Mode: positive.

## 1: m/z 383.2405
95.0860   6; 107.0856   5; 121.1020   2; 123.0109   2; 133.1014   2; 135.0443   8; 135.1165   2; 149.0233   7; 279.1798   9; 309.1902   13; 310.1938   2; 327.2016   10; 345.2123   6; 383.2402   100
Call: Small ions: 107.0856 C8H11+, 95.0860 C7H11+. No confident formula. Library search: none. RT = 4.8 min

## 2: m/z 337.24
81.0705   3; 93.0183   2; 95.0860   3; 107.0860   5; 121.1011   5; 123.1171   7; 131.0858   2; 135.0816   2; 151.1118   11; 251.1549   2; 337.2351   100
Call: Small ions: 131.0858 C10H11+, 107.0860 C8H11+, 95.0860 C7H11+, 81.0705 C6H9+. No confident formula. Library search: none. RT = 4.9 min

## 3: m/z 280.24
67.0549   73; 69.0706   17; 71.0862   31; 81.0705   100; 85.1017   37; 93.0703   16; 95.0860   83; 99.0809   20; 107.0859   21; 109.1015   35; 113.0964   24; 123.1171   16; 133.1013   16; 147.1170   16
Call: Small ions: 113.0964 C7H13O+, 109.1015 C8H13+, 107.0859 C8H11+, 99.0809 C6H11O+, 95.0860 C7H11+, 93.0703 C7H9+, 85.1017 C6H13+, 81.0705 C6H9+, 71.0862 C5H11+, 69.0706 C5H9+, 67.0549 C5H7+. No confident formula. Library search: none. RT = 4.9 min

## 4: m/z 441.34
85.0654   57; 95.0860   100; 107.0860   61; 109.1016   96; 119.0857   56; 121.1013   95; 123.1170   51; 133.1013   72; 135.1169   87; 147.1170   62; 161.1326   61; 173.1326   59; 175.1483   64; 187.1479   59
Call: Small ions: 173.1326 C13H17+, 119.0857 C9H11+, 109.1016 C8H13+, 107.0860 C8H11+, 95.0860 C7H11+, 85.0654 C5H9O+. No confident formula. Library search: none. RT = 4.9 min

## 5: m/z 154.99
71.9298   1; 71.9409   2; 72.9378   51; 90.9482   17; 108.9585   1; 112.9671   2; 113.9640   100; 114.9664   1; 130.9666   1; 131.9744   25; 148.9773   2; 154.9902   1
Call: Reads as inorganic or metal-containing ion. RT = 4.9 min

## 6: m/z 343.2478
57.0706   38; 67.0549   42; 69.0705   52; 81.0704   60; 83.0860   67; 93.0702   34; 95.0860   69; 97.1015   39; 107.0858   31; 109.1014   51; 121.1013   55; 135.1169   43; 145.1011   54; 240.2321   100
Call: Small ions: 109.1014 C8H13+, 107.0858 C8H11+, 97.1015 C7H13+, 95.0860 C7H11+, 93.0702 C7H9+, 83.0860 C6H11+, 81.0704 C6H9+, 69.0705 C5H9+, 67.0549 C5H7+, 57.0706 C4H9+. No confident formula. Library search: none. RT = 4.9 min

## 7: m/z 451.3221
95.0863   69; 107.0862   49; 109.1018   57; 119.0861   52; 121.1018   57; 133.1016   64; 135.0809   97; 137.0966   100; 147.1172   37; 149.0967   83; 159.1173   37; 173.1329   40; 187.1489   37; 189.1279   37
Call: Small ions: 173.1329 C13H17+, 149.0967 C10H13O+, 137.0966 C9H13O+, 135.0809 C9H11O+, 119.0861 C9H11+, 109.1018 C8H13+, 107.0862 C8H11+, 95.0863 C7H11+. No confident formula. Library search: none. RT = 4.9 min

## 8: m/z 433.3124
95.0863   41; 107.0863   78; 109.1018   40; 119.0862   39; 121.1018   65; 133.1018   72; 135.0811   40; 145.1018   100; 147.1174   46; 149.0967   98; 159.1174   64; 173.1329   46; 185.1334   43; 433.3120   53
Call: Small ions: 173.1329 C13H17+, 149.0967 C10H13O+, 135.0811 C9H11O+, 119.0862 C9H11+, 109.1018 C8H13+, 107.0863 C8H11+. No confident formula. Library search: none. RT = 4.9 min

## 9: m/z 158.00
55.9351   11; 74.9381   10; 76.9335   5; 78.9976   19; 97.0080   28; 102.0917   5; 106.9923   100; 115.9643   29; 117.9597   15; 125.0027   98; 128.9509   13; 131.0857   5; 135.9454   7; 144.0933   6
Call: Reads as inorganic or metal-containing ion. This scan alone may not settle the call. RT = 4.9 min

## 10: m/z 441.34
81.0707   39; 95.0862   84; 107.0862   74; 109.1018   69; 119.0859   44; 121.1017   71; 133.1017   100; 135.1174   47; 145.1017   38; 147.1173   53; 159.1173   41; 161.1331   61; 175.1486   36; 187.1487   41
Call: Small ions: 119.0859 C9H11+, 109.1018 C8H13+, 107.0862 C8H11+, 95.0862 C7H11+. No confident formula. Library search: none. RT = 5.0 min

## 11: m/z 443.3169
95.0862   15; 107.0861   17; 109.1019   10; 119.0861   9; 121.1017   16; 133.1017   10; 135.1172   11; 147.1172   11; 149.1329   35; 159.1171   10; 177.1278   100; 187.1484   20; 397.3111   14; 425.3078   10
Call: Small ions: 119.0861 C9H11+, 109.1019 C8H13+, 107.0861 C8H11+, 95.0862 C7H11+. No confident formula. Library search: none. RT = 5.0 min

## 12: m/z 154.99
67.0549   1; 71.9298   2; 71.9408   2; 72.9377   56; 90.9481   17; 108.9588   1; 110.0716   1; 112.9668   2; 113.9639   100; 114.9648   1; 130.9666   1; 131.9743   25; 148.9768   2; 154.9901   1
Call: Reads as inorganic or metal-containing ion. RT = 5.0 min

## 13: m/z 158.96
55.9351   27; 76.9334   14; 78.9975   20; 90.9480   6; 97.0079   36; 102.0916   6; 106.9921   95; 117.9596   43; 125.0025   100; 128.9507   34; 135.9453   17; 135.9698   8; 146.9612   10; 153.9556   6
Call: Reads as calcium adduct ion (CaC4H2NO2Na+). RT = 5.0 min

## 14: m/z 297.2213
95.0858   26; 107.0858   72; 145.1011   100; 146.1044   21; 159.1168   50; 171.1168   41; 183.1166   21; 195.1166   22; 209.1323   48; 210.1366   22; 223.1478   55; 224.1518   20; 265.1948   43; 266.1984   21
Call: Small ions: 171.1168 C13H15+, 107.0858 C8H11+, 95.0858 C7H11+. No confident formula. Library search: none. RT = 5.1 min

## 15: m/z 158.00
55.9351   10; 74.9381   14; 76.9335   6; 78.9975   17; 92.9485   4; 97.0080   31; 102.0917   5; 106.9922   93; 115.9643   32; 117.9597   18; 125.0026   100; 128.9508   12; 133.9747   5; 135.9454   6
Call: Reads as inorganic or metal-containing ion. This scan alone may not settle the call. RT = 5.1 min

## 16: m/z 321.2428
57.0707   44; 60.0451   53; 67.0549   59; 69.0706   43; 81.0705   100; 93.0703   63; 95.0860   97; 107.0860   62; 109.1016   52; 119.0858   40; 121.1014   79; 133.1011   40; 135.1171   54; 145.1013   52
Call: Small ions: 119.0858 C9H11+, 109.1016 C8H13+, 107.0860 C8H11+, 95.0860 C7H11+, 93.0703 C7H9+, 81.0705 C6H9+, 69.0706 C5H9+, 67.0549 C5H7+. No confident formula. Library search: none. RT = 5.1 min

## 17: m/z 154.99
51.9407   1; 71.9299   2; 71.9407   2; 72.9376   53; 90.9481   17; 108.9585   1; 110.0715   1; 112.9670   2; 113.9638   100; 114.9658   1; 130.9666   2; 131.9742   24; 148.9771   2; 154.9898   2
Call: Reads as inorganic or metal-containing ion. RT = 5.2 min

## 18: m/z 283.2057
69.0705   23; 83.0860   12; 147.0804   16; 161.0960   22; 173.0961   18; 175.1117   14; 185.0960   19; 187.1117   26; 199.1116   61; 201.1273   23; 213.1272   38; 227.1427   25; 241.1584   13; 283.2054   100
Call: Small ions: 83.0860 C6H11+, 69.0705 C5H9+. No confident formula. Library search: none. RT = 5.2 min

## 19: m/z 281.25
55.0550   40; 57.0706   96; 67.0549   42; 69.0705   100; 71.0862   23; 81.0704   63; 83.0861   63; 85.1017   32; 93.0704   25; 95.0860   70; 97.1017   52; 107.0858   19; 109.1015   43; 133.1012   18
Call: Small ions: 85.1017 C6H13+, 83.0861 C6H11+, 81.0704 C6H9+, 71.0862 C5H11+, 69.0705 C5H9+, 67.0549 C5H7+. No confident formula. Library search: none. RT = 5.2 min

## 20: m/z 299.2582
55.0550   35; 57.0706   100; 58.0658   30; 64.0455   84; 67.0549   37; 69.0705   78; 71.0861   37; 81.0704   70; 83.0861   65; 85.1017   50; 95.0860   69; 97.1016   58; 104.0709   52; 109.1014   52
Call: Small ions: 109.1014 C8H13+, 97.1016 C7H13+, 95.0860 C7H11+, 85.1017 C6H13+, 83.0861 C6H11+, 81.0704 C6H9+, 71.0861 C5H11+, 69.0705 C5H9+, 67.0549 C5H7+, 58.0658 C3H8N+, 57.0706 C4H9+. No confident formula. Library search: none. RT = 5.2 min

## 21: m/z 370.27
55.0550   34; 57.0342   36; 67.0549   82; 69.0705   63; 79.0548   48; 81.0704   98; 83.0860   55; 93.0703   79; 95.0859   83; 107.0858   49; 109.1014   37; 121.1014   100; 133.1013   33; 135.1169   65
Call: Small ions: 109.1014 C8H13+, 107.0858 C8H11+, 95.0859 C7H11+, 93.0703 C7H9+, 83.0860 C6H11+, 81.0704 C6H9+, 79.0548 C6H7+, 69.0705 C5H9+, 67.0549 C5H7+, 57.0342 C3H5O+. No confident formula. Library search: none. RT = 5.2 min

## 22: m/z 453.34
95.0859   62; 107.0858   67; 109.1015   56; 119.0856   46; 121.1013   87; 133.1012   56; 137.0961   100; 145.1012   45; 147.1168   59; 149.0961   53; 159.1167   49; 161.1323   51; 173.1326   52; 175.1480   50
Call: Small ions: 173.1326 C13H17+, 149.0961 C10H13O+, 137.0961 C9H13O+, 119.0856 C9H11+, 109.1015 C8H13+, 107.0858 C8H11+, 95.0859 C7H11+. No confident formula. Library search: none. RT = 5.2 min

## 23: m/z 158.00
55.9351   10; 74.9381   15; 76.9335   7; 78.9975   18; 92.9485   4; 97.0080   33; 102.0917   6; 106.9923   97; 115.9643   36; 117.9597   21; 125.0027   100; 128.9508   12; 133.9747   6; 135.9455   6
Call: Reads as inorganic or metal-containing ion. This scan alone may not settle the call. RT = 5.2 min

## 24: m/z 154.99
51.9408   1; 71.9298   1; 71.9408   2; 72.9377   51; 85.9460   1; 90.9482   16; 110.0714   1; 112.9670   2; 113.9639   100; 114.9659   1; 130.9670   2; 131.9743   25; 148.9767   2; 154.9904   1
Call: Reads as inorganic or metal-containing ion. RT = 5.3 min

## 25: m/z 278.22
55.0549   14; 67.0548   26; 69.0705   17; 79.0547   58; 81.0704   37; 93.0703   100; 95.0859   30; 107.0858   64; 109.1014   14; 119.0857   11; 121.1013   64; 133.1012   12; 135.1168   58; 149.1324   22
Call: Tentative composition C18H29O2+. What was isolated is the M+1 isotope of that ion. RT = 5.3 min

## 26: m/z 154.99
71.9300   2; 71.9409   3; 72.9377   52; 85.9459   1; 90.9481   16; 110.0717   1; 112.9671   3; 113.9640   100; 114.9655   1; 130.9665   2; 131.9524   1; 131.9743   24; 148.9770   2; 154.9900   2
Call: Reads as inorganic or metal-containing ion. RT = 5.3 min

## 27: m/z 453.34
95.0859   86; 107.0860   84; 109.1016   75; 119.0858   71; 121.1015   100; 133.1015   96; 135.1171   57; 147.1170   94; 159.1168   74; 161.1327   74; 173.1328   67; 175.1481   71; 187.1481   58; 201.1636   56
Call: Small ions: 173.1328 C13H17+, 119.0858 C9H11+, 109.1016 C8H13+, 107.0860 C8H11+, 95.0859 C7H11+. No confident formula. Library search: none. RT = 5.4 min

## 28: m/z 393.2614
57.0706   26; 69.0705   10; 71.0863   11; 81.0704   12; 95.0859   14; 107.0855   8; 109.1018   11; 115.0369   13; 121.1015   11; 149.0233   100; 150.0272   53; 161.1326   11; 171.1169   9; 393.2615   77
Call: Small ions: 171.1169 C13H15+, 109.1018 C8H13+, 107.0855 C8H11+, 95.0859 C7H11+, 81.0704 C6H9+, 69.0705 C5H9+, 57.0706 C4H9+. No confident formula. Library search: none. RT = 5.4 min

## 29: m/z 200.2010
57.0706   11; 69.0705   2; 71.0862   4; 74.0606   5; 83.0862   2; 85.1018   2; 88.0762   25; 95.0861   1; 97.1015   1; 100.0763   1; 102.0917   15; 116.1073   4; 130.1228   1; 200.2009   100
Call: Small ions: 130.1228 C7H16NO+, 116.1073 C6H14NO+, 102.0917 C5H12NO+, 100.0763 C5H10NO+, 97.1015 C7H13+, 88.0762 C4H10NO+, 85.1018 C6H13+, 83.0862 C6H11+, 74.0606 C3H8NO+, 71.0862 C5H11+, 69.0705 C5H9+. No confident formula. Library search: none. RT = 5.4 min

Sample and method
Source: Euphorbiaceae
MS platform: Q-Exactive Plus
Preparation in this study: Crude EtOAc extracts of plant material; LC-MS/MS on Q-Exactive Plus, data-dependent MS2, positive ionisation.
Method: Q-Exactive Plus, ddMS2, positive mode
Material: plant crude extract
Extract: ethyl acetate
Setting: New Caledonia
Data set: New Caledonian Euphorbiaceae part2
